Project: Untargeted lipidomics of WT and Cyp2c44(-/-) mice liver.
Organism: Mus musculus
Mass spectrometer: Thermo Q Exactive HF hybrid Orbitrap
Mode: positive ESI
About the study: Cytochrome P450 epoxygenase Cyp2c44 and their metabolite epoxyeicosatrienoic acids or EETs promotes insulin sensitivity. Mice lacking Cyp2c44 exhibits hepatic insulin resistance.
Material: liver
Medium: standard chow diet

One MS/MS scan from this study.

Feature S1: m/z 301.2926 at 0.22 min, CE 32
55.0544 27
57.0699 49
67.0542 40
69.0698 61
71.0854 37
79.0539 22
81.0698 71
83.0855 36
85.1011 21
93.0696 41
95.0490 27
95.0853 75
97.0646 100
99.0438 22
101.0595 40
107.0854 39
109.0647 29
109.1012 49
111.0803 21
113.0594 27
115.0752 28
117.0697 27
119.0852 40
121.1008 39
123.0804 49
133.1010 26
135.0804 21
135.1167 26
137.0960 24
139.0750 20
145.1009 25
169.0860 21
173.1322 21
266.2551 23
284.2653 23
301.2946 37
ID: Best ion formula, uncertain: C18H38NO2+. The selected precursor is its M+1 isotope peak. The spectrum may be mixed.
